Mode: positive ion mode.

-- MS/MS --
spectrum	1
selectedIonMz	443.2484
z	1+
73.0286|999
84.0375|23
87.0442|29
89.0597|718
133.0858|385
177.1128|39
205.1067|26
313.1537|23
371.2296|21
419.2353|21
C19H39O11+; most likely C19H38O11 as [M+H]+. No structure assigned. Observed at 0.3 min.
Annotated peaks: m/z 73.0286 C3H5O2+; m/z 89.0597 C4H9O2+
Ranked candidates for C19H38O11 [M+H]+: O=COCCOCCOCCOCCOCCOCCOCCOCCOCCO (in silico) 0.17; O=C(O)CCOCCOCCOCCOCCOCCOCCOCCOCCO 0.05; none of these 0.78

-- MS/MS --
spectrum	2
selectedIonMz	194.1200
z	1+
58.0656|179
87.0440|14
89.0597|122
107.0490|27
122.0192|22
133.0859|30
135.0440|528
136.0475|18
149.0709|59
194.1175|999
C11H16NO2+; most likely C11H15NO2 as [M+H]+. No structure assigned. Observed at 0.3 min.
Annotated peaks: m/z 58.0656 C3H8N+; m/z 107.0490 C7H7O+; m/z 135.0440 C8H7O2+; m/z 194.1175 precursor
Ranked candidates for C11H15NO2 [M+H]+: Butyl 4-aminobenzoate, CCCCOC(=O)c1ccc(N)cc1 0.20; pentyl pyridine-4-carboxylate, CCCCCOC(=O)c1ccncc1 0.04; none of these 0.76

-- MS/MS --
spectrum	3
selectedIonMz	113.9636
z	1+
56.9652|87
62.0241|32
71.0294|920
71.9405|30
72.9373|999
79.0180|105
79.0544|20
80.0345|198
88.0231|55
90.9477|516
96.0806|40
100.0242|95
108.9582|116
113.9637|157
Likely iron adduct ion: FeC2H4NO+. Observed at 0.3 min.

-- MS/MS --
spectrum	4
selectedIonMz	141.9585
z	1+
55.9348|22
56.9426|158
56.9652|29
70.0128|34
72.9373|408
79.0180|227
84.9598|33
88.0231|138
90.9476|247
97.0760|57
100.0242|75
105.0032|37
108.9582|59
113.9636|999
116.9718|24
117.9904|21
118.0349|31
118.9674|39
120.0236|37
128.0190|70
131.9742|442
Reads as inorganic or metal-containing ion. Observed at 0.3 min.

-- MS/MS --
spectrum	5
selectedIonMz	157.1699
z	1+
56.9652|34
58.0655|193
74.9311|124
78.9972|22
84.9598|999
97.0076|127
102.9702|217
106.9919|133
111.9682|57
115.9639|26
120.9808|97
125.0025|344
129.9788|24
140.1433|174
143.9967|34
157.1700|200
Ion formula C9H21N2+; adduct and structure open. Some main peaks are unassigned, so the spectrum may be mixed. Observed at 0.3 min.

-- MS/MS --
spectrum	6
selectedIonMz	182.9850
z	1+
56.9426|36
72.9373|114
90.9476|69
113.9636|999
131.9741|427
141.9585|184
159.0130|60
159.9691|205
Reads as inorganic or metal-containing ion. Observed at 0.3 min.

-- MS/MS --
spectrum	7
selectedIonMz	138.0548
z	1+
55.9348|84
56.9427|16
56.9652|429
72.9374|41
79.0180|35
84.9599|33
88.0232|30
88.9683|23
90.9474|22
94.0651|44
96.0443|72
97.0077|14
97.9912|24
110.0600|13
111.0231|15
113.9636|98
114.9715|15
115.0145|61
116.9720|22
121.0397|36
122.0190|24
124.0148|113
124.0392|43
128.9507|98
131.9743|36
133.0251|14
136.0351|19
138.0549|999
Ion formula C7H8NO2+; adduct and structure open. Observed at 0.3 min.

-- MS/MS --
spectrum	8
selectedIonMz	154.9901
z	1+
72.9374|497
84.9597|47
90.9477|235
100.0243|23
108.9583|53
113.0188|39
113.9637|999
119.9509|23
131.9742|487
Reads as inorganic or metal-containing ion. Observed at 0.3 min.

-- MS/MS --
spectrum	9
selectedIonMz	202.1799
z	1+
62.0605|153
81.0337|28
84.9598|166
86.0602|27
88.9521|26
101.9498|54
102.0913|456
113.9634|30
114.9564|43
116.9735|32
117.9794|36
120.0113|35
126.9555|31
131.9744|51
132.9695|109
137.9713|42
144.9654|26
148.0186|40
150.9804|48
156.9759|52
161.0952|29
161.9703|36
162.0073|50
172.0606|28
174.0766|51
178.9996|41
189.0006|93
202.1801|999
C11H24NO2+; most likely C11H23NO2 as [M+H]+. No structure assigned. Observed at 0.3 min.

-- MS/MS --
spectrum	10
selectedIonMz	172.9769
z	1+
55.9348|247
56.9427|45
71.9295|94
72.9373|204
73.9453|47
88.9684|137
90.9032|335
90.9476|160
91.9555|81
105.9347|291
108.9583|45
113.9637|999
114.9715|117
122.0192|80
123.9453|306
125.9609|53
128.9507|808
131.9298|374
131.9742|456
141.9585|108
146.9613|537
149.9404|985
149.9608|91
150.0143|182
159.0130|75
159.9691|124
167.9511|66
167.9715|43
Reads as inorganic or metal-containing ion. Observed at 0.3 min.

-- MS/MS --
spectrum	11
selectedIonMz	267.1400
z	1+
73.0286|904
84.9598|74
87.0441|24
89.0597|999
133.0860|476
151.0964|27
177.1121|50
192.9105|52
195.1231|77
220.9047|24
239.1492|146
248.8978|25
Small ions: 89.0597 C4H9O2+, 73.0286 C3H5O2+. Commonly read as 89.0597 (polyethylene glycol unit), though other structures fit. Observed at 0.3 min.

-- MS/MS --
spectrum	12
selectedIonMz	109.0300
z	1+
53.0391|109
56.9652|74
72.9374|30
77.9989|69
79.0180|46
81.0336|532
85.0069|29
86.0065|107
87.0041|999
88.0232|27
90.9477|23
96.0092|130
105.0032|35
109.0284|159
C6H5O2+; most likely C6H4O2 as [M+H]+. No structure assigned. Some main peaks are unassigned, so the spectrum may be mixed. Observed at 0.3 min.

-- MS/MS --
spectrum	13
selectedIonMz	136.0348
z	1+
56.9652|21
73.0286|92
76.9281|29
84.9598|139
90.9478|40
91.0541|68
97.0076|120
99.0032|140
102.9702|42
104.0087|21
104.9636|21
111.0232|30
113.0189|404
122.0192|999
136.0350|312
Small ions: 91.0541 C7H7+. Observed at 0.3 min.

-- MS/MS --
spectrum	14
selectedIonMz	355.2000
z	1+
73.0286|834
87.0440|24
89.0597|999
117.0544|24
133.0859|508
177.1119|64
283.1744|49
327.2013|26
Small ions: 89.0597 C4H9O2+, 73.0286 C3H5O2+. Commonly read as 89.0597 (polyethylene glycol unit), though other structures fit. Observed at 0.3 min.

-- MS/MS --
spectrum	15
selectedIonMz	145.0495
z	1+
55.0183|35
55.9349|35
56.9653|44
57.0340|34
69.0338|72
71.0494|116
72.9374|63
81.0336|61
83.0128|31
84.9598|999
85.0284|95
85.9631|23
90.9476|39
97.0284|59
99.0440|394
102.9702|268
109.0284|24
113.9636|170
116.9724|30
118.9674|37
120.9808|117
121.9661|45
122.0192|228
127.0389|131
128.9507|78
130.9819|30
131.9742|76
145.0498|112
Best ion formula, uncertain: C6H9O4+. Some main peaks are unassigned, so the spectrum may be mixed. Observed at 0.3 min.

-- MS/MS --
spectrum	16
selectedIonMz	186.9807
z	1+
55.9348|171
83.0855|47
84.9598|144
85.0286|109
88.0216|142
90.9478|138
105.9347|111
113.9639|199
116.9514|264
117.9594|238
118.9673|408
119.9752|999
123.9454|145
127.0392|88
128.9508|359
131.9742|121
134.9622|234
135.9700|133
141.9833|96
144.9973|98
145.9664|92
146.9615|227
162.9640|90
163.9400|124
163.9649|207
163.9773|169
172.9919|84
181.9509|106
Reads as inorganic or metal-containing ion. Observed at 0.4 min.

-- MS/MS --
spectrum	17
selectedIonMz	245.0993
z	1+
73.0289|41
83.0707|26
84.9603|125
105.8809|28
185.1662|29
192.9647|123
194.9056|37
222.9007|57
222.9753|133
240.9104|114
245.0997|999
Ion formula C9H18NaO6+; adduct and structure open. This ion alone may not settle the call. Observed at 0.4 min.

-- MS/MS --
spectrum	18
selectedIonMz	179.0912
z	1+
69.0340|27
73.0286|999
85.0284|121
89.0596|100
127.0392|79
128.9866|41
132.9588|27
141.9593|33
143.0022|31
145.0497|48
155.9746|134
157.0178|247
Best ion formula, uncertain: C7H15O5+. Observed at 0.4 min.
Annotated peaks: m/z 73.0286 C3H5O2+; m/z 85.0284 C4H5O2+; m/z 89.0596 C4H9O2+; m/z 127.0392 C6H7O3+; m/z 145.0497 C6H9O4+
Ranked candidates for C7H14O5 [M+H]+: 2-ethoxyoxane-3,4,5-triol, CCOC1OCC(O)C(O)C1O 0.13; OCCOCCOC1OCCO1 (in silico) 0.07; 2-[2-(2-hydroxyethoxy)ethoxy]ethyl formate, O=COCCOCCOCCO 0.04; 4-(1,3-dioxolan-2-yl)butane-1,2,3-triol, OCC(O)C(O)CC1OCCO1 0.04; none of these 0.72

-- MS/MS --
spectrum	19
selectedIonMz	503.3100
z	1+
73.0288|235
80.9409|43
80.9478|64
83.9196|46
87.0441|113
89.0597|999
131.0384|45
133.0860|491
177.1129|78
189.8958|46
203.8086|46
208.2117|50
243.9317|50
Ranked ion formulas (unconfirmed): C28H43N2O6+ 0.21. Small ions: 89.0597 C4H9O2+, 87.0441 C4H7O2+, 73.0288 C3H5O2+. Commonly read as 89.0597 (polyethylene glycol unit), though other structures fit. Observed at 0.4 min.

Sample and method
Source given for the study: environmental samples
Acquired on: Q Exactive
Preparation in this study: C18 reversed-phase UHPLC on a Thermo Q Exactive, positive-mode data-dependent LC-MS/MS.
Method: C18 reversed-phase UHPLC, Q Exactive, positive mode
Project: EMP 500 Metabolomics
MassIVE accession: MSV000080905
